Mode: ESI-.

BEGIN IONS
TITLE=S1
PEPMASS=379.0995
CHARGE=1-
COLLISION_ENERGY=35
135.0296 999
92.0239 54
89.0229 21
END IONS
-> No formula scored well. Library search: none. RT = 4.5 min

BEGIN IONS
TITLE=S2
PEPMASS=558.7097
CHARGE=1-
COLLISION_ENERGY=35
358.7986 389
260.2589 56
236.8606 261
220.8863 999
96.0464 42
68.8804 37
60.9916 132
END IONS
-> Likely inorganic or metal-containing ion. RT = 17.2 min

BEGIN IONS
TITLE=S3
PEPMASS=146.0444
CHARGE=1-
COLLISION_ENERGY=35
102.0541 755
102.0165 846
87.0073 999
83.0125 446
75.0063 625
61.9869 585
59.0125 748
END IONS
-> Tentative composition C5H8NO4-. May be an in-source fragment. The spectrum may be mixed. RT = 2.8 min

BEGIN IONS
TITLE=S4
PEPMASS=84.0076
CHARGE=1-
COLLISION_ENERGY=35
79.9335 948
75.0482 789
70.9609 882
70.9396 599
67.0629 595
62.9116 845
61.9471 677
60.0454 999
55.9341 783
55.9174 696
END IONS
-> Likely inorganic or metal-containing ion. RT = 0.8 min

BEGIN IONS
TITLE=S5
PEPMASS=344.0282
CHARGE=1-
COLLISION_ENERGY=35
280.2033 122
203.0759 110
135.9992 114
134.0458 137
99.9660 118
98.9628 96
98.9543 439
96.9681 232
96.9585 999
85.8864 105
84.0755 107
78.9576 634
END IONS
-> Likely inorganic or metal-containing ion. RT = 10.5 min

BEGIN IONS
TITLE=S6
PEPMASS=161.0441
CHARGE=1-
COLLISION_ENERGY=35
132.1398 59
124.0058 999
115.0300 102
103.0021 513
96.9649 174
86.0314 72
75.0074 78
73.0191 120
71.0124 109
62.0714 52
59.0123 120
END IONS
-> Tentative composition C6H9O5-. A better scan would help confirm this. Much of the strong signal is not assigned to this ion. RT = 7.1 min

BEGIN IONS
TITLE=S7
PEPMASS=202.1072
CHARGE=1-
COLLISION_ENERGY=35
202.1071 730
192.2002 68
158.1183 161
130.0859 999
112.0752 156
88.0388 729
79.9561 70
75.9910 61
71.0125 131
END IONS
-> Tentative composition C9H16NO4-. RT = 2.7 min

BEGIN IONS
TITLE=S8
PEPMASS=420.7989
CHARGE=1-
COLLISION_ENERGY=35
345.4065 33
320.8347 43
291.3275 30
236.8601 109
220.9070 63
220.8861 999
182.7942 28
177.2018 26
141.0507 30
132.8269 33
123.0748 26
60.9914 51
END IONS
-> Likely inorganic or metal-containing ion. RT = 18.0 min

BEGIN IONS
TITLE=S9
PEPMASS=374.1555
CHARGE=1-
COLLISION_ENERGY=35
243.0849 24
243.0611 311 C9H11N2O6-
200.0552 420 C8H10NO5-
153.0292 92
152.0340 165
140.0335 119
130.0858 999
130.0405 73 C7H4N3-
128.0340 39
111.0185 192
110.0233 674
82.0283 44
END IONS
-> Tentative composition C15H24N3O8-. RT = 4.5 min

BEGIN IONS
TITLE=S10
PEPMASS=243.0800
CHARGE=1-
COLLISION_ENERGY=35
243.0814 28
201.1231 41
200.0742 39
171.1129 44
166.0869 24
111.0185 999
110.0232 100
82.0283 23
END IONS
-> Tentative composition C10H13N2O5-. The selected precursor is its M+2 isotope peak. The spectrum may be mixed. RT = 3.8 min

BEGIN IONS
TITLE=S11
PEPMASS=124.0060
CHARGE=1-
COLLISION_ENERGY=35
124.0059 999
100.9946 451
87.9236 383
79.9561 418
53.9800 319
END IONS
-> Likely inorganic or metal-containing ion. The spectrum may be mixed. RT = 18.0 min

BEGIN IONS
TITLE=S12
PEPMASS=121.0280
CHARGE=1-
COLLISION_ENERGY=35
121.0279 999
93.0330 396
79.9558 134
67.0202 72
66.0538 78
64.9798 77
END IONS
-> Precursor loses CO to 93.0330. Fragments with one fitting formula: 67.0202 C4H3O-. No formula scored well. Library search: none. RT = 0.4 min

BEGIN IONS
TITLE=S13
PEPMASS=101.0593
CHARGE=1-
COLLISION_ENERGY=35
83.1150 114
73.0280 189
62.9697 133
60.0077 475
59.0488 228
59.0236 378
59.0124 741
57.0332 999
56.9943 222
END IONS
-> Precursor loses C3H6 to 59.0124. No formula scored well. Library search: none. The spectrum may be mixed. RT = 13.8 min

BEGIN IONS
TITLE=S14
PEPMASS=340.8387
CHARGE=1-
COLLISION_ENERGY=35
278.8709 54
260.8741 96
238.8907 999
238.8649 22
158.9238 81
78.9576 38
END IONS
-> Likely inorganic or metal-containing ion. RT = 14.0 min

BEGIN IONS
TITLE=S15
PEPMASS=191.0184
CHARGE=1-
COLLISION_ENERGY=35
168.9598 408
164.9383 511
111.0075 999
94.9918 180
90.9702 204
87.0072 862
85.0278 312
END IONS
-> Tentative composition C6H7O7-. A better scan would help confirm this. Much of the strong signal is not assigned to this ion. RT = 19.1 min

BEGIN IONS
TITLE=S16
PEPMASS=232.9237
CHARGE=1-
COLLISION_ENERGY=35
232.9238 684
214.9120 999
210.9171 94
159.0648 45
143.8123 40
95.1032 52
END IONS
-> Likely inorganic or metal-containing ion. RT = 14.0 min

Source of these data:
Sample origin: Mus musculus
Acquired on: Thermo Q Exactive Orbitrap
Sample: time: embryonic day 18; health: diabetic pregnancy (hyperglycemic); material: fetal brain; genotype: Akita diabetic dam; treatment: 13C-glucose infusion of dam for 3 hours
Data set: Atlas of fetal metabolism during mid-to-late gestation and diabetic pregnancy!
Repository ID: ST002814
